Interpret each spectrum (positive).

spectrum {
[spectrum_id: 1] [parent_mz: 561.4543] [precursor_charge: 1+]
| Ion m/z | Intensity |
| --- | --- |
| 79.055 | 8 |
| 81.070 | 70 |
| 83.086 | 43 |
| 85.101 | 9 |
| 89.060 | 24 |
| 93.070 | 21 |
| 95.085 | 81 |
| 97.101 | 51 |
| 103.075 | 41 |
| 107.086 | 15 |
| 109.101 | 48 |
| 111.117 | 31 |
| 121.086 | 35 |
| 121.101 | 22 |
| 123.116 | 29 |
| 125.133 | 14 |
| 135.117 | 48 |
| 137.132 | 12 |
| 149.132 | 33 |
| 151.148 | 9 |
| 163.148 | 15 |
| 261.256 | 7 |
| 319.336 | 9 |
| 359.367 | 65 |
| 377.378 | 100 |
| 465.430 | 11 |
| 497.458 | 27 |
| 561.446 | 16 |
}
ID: By mass alone: 163.148 C12H19+, 151.148 C11H19+, 149.132 C11H17+, 137.132 C10H17+, 135.117 C10H15+, 125.133 C9H17+, 123.116 C9H15+, 121.101 C9H13+, 121.086 C5H13O3+, 111.117 C8H15+, 109.101 C8H13+, 107.086 C8H11+, 103.075 C5H11O2+, 97.101 C7H13+, 95.085 C7H11+, 93.070 C7H9+, 89.060 C4H9O2+, 85.101 C6H13+, 83.086 C6H11+, 81.070 C6H9+, 79.055 C6H7+. Commonly read as 89.060 (polyethylene glycol unit), though other structures fit. Ranked ion formulas (unconfirmed): C34H62N2O2P+, score 0.10. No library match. RT 9.5 min.

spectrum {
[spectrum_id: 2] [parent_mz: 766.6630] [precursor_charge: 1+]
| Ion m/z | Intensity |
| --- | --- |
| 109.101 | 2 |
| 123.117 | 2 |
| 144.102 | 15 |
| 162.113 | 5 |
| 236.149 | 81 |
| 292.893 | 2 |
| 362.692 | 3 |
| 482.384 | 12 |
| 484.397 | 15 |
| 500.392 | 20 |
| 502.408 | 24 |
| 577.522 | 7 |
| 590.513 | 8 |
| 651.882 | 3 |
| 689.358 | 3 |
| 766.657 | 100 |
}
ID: By mass alone: 162.113 C7H16NO3+, 144.102 C7H14NO2+. Formula: undetermined. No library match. RT 9.6 min.

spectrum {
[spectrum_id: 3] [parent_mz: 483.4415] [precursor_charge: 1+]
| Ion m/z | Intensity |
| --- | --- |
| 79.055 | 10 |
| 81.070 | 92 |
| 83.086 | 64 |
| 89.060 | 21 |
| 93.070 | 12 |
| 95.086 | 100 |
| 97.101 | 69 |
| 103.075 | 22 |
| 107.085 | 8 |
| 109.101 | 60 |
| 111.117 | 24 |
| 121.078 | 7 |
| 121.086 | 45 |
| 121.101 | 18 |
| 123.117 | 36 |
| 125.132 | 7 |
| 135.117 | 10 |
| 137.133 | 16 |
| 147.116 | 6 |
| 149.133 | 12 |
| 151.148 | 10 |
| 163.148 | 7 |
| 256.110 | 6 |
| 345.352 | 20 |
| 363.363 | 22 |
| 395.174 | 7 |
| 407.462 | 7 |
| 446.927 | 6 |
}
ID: Likely formula C30H58O4 ([M+H]+, ion C30H59O4+). RT 9.6 min.
Peaks:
363.363 = C25H47O+
163.148 = C12H19+
151.148 = C11H19+
149.133 = C11H17+
147.116 = C11H15+
137.133 = C10H17+
135.117 = C10H15+
125.132 = C9H17+
123.117 = C9H15+
121.101 = C9H13+
121.086 = C5H13O3+
111.117 = C8H15+
109.101 = C8H13+
107.085 = C8H11+
103.075 = C5H11O2+
97.101 = C7H13+
95.086 = C7H11+
93.070 = C7H9+
83.086 = C6H11+
81.070 = C6H9+
79.055 = C6H7+

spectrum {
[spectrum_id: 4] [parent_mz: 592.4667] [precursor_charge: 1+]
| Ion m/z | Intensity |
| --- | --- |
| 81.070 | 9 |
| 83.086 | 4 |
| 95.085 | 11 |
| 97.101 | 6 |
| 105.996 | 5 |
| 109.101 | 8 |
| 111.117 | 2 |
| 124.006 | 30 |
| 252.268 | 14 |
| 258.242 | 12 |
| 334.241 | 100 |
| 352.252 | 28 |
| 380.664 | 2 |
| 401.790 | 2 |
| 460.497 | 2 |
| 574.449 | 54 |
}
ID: By mass alone: 109.101 C8H13+, 97.101 C7H13+, 95.085 C7H11+, 81.070 C6H9+. Formula: undetermined. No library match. RT 9.7 min.

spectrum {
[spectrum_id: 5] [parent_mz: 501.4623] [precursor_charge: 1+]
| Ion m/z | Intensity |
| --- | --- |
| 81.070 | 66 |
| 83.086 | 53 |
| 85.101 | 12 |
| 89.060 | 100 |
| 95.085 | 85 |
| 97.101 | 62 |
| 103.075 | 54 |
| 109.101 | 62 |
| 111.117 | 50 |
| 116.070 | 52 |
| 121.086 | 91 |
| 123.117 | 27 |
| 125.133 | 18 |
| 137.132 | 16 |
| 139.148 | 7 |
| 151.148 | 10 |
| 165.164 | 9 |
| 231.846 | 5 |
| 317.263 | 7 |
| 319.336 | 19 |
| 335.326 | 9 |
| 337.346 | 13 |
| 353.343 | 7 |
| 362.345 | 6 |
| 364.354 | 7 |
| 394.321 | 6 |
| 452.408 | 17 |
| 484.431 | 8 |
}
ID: Best ion formula, uncertain: C29H61N2O4+. RT 9.8 min.
Peaks:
337.346 = C23H45O+
165.164 = C12H21+
151.148 = C11H19+
139.148 = C10H19+
137.132 = C10H17+
125.133 = C9H17+
123.117 = C9H15+
121.086 = C5H13O3+
116.070 = C5H10NO2+
111.117 = C8H15+
109.101 = C8H13+
103.075 = C5H11O2+
97.101 = C7H13+
95.085 = C7H11+
85.101 = C6H13+
83.086 = C6H11+
81.070 = C6H9+

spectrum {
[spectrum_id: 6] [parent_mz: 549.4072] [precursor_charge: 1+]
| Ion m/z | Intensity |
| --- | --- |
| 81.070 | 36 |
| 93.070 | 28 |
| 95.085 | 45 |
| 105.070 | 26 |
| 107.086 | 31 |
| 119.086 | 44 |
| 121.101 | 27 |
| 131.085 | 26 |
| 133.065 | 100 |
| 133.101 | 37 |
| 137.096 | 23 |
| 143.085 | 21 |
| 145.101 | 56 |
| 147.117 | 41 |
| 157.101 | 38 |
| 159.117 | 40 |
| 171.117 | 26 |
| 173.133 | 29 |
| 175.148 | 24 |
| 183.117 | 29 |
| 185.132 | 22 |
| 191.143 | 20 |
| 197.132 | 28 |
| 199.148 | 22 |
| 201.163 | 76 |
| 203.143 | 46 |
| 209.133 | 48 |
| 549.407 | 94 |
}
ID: Likely formula C40H52O ([M+H]+, ion C40H53O+). RT 10.0 min.
Peaks:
549.407 = precursor
209.133 = C16H17+
203.143 = C14H19O+
201.163 = C15H21+
199.148 = C15H19+
197.132 = C15H17+
191.143 = C13H19O+
185.132 = C14H17+
183.117 = C14H15+
175.148 = C13H19+
173.133 = C13H17+
171.117 = C13H15+
159.117 = C12H15+
157.101 = C12H13+
147.117 = C11H15+
145.101 = C11H13+
143.085 = C11H11+
137.096 = C9H13O+
133.101 = C10H13+
133.065 = C9H9O+
131.085 = C10H11+
121.101 = C9H13+
119.086 = C9H11+
107.086 = C8H11+
105.070 = C8H9+
95.085 = C7H11+
93.070 = C7H9+
81.070 = C6H9+

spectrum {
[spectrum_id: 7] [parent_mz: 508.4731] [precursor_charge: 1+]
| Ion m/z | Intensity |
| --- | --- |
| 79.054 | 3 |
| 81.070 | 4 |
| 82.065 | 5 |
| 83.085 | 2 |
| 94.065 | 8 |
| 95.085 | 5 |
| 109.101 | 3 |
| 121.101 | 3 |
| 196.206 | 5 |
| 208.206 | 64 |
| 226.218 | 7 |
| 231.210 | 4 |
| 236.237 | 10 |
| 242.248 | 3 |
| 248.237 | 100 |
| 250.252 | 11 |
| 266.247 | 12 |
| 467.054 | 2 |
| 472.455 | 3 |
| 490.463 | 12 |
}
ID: Likely the lipid Cer 32:2;O2 (C32H61NO3, [M+H]+). RT 10.0 min.
Peaks:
490.463 = C32H60NO2+
266.247 = C17H32NO+
248.237 = C17H30N+
236.237 = C16H30N+
208.206 = C14H26N+
196.206 = C13H26N+
95.085 = C7H11+
94.065 = C6H8N+
82.065 = C5H8N+

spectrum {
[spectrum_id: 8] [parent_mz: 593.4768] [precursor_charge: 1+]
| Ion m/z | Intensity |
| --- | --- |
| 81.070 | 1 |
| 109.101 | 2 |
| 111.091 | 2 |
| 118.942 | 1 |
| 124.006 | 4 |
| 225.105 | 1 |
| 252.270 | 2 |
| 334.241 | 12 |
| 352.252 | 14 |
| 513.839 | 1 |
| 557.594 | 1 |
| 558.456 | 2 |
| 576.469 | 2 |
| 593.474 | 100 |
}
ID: Best ion formula, uncertain: C34H66NaO6+. Another ion of the same compound would help confirm this. RT 10.1 min.

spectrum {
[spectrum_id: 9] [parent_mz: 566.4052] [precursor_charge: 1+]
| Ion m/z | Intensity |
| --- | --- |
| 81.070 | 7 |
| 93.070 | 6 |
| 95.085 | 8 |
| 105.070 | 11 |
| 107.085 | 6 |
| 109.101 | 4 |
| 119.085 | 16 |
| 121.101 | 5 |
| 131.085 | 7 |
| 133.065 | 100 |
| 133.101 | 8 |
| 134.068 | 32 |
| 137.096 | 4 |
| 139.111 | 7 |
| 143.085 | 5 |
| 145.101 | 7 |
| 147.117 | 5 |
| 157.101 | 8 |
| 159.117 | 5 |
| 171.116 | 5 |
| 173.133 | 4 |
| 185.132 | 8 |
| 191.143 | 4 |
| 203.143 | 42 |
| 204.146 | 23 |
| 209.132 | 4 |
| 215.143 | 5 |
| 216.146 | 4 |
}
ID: Tentatively Canthaxanthin (Euglenanone), CC(C=CC=C(C)C=CC1=C(C)C(=O)CCC1(C)C)=CC=CC=C(C)C=CC=C(C)C=CC1=C(C)C(=O)CCC1(C)C (C40H52O2, [M+H]+). The selected precursor is its M+1 isotope peak. RT 10.1 min.

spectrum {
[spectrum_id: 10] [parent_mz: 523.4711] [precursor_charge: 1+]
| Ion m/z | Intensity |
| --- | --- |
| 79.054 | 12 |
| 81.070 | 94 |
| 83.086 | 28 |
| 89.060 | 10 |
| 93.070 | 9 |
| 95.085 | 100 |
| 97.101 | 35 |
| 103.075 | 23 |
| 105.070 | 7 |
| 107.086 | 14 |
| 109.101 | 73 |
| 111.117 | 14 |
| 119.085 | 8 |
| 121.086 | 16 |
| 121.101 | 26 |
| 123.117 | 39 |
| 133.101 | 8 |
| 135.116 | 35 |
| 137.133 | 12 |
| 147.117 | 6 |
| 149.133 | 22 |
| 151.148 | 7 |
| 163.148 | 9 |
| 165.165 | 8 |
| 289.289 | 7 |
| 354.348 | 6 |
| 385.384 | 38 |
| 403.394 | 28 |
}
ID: Best ion formula, uncertain: C33H63O4+. RT 10.1 min.
Peaks:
403.394 = C28H51O+
289.289 = C21H37+
165.165 = C12H21+
163.148 = C12H19+
151.148 = C11H19+
149.133 = C11H17+
147.117 = C11H15+
137.133 = C10H17+
135.116 = C10H15+
133.101 = C10H13+
123.117 = C9H15+
121.101 = C9H13+
121.086 = C5H13O3+
119.085 = C9H11+
111.117 = C8H15+
109.101 = C8H13+
107.086 = C8H11+
105.070 = C8H9+
103.075 = C5H11O2+
97.101 = C7H13+
95.085 = C7H11+
93.070 = C7H9+
83.086 = C6H11+
81.070 = C6H9+
79.054 = C6H7+

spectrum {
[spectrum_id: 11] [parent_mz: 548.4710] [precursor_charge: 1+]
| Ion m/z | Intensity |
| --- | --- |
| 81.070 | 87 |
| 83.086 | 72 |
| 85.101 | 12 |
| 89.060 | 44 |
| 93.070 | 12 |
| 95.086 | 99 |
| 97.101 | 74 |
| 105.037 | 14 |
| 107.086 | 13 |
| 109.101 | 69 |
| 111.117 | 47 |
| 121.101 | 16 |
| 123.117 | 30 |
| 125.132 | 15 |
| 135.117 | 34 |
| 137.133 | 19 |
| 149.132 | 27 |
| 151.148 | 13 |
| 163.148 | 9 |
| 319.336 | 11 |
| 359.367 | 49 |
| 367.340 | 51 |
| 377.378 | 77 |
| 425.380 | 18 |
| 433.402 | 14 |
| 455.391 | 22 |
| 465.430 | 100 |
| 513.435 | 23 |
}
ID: Precursor loses H2O + NH3 to 513.435. Ranked ion formulas (unconfirmed): C31H66NO4S+, score 0.62. If C31H66NO4S+: peaks explained: 513.435 C31H61O3S+, 465.430 C30H57O3+, 455.391 C28H55O2S+, 433.402 C29H53O2+, 163.148 C12H19+, 151.148 C11H19+, 149.132 C11H17+, 137.133 C10H17+, 135.117 C10H15+, 125.132 C9H17+, 123.117 C9H15+, 121.101 C9H13+, 111.117 C8H15+, 109.101 C8H13+, 107.086 C8H11+, 105.037 C4H9OS+, 97.101 C7H13+, 95.086 C7H11+, 93.070 C7H9+, 85.101 C6H13+, 83.086 C6H11+, 81.070 C6H9+. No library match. RT 10.3 min.

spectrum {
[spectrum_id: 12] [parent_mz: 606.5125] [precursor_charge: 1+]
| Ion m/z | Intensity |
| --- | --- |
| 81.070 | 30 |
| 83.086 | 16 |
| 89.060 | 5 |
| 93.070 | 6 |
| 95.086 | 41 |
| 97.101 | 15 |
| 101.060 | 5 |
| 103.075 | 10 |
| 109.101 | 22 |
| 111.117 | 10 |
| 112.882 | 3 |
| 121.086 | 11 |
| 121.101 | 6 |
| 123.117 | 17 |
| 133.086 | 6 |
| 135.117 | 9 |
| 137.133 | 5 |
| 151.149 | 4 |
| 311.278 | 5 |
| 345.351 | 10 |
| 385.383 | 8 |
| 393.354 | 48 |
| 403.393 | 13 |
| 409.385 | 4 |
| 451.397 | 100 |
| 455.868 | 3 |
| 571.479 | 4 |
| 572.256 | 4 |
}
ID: By mass alone: 135.117 C10H15+, 133.086 C6H13O3+, 123.117 C9H15+, 121.101 C9H13+, 121.086 C5H13O3+, 111.117 C8H15+, 109.101 C8H13+, 103.075 C5H11O2+, 97.101 C7H13+, 95.086 C7H11+, 93.070 C7H9+, 83.086 C6H11+, 81.070 C6H9+. Formula: undetermined. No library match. RT 10.3 min.

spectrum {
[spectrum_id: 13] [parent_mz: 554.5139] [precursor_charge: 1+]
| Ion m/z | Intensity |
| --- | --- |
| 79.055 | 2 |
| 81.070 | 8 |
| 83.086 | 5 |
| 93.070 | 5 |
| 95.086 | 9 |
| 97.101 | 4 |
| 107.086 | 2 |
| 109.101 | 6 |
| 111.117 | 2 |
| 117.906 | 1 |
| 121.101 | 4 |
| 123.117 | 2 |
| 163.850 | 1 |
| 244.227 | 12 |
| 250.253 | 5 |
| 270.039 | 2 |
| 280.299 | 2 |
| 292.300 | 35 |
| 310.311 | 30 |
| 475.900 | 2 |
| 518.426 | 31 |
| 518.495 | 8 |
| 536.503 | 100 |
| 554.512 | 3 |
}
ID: Tentatively the lipid Cer 34:1;O3 (C34H67NO4, [M+H]+). RT 10.4 min.
Peaks:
554.512 = precursor
536.503 = C34H66NO3+
518.495 = C34H64NO2+
310.311 = C20H40NO+
292.300 = C20H38N+
250.253 = C17H32N+
244.227 = C14H30NO2+
121.101 = C9H13+
109.101 = C8H13+
95.086 = C7H11+
93.070 = C7H9+
83.086 = C6H11+
81.070 = C6H9+

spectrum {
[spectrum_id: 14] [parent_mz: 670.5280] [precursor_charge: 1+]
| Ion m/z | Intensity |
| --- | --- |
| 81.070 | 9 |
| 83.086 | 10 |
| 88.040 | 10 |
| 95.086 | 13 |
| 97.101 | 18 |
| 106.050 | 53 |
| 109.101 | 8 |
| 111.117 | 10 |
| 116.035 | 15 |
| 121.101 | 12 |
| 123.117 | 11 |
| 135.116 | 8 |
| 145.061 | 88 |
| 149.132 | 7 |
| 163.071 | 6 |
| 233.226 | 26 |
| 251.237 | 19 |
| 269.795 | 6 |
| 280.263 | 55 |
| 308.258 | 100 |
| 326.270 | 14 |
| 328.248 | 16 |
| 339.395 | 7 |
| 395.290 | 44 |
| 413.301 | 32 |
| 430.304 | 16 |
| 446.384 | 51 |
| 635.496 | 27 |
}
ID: By mass alone: 149.132 C11H17+, 145.061 C5H9N2O3+, 135.116 C10H15+, 123.117 C9H15+, 121.101 C9H13+, 116.035 C4H6NO3+, 111.117 C8H15+, 109.101 C8H13+, 106.050 C3H8NO3+, 97.101 C7H13+, 95.086 C7H11+, 88.040 C3H6NO2+, 83.086 C6H11+, 81.070 C6H9+. Formula: undetermined. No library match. RT 10.4 min.

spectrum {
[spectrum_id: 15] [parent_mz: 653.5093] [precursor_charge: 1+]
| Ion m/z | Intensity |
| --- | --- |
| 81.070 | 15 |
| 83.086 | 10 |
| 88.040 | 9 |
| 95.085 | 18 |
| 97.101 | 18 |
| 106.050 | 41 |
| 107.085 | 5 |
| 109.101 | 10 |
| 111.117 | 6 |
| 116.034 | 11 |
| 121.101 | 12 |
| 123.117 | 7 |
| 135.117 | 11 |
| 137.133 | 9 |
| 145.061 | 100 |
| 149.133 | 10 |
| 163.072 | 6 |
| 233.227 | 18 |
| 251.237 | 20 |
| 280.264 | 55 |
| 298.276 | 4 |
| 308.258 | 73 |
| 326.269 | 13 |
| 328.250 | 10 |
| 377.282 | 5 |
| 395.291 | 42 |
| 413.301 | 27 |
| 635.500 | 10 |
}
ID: Tentatively CCCCCC=CCCCCCCCC(=O)OC(CCCCCCCC)CCCCCCCC(=O)NCC(=O)NC(CO)C(=O)O or a related isomer (C37H68N2O7, [M+H]+). RT 10.4 min.
Structure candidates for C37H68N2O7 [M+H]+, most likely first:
CC(C)CCCCCCCC=CCCC(=O)OC(CCCCCCCCCCCC(C)C)CC(=O)NCC(=O)NC(CO)C(=O)O (0.30)
CCCCCC=CCCCCCCCC(=O)OC(CCCCCCCC)CCCCCCCC(=O)NCC(=O)NC(CO)C(=O)O (0.08)
other (0.62)
Peaks:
635.500 = C37H67N2O6+
413.301 = C22H41N2O5+
395.291 = C22H39N2O4+
326.269 = C19H36NO3+
308.258 = C19H34NO2+
280.264 = C18H34NO+
251.237 = C17H31O+
163.072 = C5H11N2O4+
149.133 = C11H17+
145.061 = C5H9N2O3+
137.133 = C10H17+
135.117 = C10H15+
123.117 = C9H15+
121.101 = C9H13+
116.034 = C4H6NO3+
111.117 = C8H15+
109.101 = C8H13+
107.085 = C8H11+
106.050 = C3H8NO3+
97.101 = C7H13+
95.085 = C7H11+
88.040 = C3H6NO2+
83.086 = C6H11+
81.070 = C6H9+

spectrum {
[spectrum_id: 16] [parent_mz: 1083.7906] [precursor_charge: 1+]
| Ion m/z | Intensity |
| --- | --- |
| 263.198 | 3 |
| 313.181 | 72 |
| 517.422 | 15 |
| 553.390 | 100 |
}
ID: Best ion formula, uncertain: C60H116NaO10S2+. Another ion of the same compound would help confirm this. Much of the strong signal is not assigned to this ion. RT 10.5 min.

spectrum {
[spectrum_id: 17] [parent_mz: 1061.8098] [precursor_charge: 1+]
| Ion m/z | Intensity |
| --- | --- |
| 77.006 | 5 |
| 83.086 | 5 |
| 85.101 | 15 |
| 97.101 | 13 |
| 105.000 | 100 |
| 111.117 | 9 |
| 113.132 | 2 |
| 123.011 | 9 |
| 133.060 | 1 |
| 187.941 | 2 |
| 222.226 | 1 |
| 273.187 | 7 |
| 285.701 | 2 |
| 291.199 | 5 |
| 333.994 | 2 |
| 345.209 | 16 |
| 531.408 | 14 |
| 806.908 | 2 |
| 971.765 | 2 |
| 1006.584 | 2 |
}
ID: Best ion formula, uncertain: C60H117O10S2+. RT 10.5 min.
Structure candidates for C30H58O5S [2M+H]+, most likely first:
Didodecyl 3,3'-sulphinylbispropionate, CCCCCCCCCCCCOC(=O)CC[S+]([O-])CCC(=O)OCCCCCCCCCCCC (0.30)
other (0.70)
Peaks:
345.209 = C18H33O4S+
291.199 = C15H31O3S+
273.187 = C15H29O2S+
123.011 = C3H7O3S+
111.117 = C8H15+
105.000 = C3H5O2S+
97.101 = C7H13+
85.101 = C6H13+
83.086 = C6H11+
77.006 = C2H5OS+

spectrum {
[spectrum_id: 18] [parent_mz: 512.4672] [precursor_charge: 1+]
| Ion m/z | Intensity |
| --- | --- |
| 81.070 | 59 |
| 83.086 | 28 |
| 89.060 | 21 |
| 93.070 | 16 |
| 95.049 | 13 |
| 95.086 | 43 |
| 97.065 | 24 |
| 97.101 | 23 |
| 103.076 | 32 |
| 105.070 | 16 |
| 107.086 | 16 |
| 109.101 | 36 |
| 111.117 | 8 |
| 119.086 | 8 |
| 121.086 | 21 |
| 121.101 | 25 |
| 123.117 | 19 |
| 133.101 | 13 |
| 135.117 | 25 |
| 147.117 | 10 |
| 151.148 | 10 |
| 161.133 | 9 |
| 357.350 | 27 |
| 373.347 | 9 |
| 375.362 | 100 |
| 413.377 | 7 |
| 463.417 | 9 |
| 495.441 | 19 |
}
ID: Likely formula C31H58O4 ([M+NH4]+, ion C31H62NO4+). RT 10.7 min.
Peaks:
495.441 = C31H59O4+
413.377 = C29H49O+
161.133 = C12H17+
151.148 = C11H19+
147.117 = C11H15+
135.117 = C10H15+
133.101 = C10H13+
123.117 = C9H15+
121.101 = C9H13+
121.086 = C5H13O3+
119.086 = C9H11+
111.117 = C8H15+
109.101 = C8H13+
107.086 = C8H11+
105.070 = C8H9+
103.076 = C5H11O2+
97.101 = C7H13+
97.065 = C6H9O+
95.086 = C7H11+
95.049 = C6H7O+
93.070 = C7H9+
83.086 = C6H11+
81.070 = C6H9+

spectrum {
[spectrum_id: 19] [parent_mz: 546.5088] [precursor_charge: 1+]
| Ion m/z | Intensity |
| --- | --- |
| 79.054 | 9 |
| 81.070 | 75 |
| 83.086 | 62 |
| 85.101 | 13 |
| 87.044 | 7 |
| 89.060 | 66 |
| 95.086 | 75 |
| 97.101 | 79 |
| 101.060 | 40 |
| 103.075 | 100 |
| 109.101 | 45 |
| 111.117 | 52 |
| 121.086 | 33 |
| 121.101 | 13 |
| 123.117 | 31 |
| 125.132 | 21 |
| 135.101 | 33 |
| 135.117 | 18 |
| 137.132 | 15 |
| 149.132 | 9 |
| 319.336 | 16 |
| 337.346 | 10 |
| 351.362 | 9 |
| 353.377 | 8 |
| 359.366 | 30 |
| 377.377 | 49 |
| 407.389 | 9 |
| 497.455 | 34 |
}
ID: Ranked ion formulas (unconfirmed): C32H68NO5+, score 0.67. Top candidate: [M+NH4]+ of C32H64O5. If C32H68NO5+: main product ions: 497.455 C31H61O4+, 353.377 C24H49O+, 149.132 C11H17+, 137.132 C10H17+, 135.117 C10H15+, 135.101 C6H15O3+, 125.132 C9H17+, 123.117 C9H15+, 121.101 C9H13+, 121.086 C5H13O3+, 111.117 C8H15+, 109.101 C8H13+, 103.075 C5H11O2+, 101.060 C5H9O2+, 97.101 C7H13+, 95.086 C7H11+, 87.044 C4H7O2+, 85.101 C6H13+, 83.086 C6H11+, 81.070 C6H9+, 79.054 C6H7+. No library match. RT 10.8 min.

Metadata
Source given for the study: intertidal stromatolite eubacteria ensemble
Acquired on: Q Exactive
Preparation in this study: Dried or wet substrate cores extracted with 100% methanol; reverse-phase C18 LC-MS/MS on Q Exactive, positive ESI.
Sample: material: stromatolite substrate core; method: C18 reverse phase, positive ESI, Q Exactive; setting: Lower of pool; core depth: top; extract: methanol (100%); time: day 2
Dataset: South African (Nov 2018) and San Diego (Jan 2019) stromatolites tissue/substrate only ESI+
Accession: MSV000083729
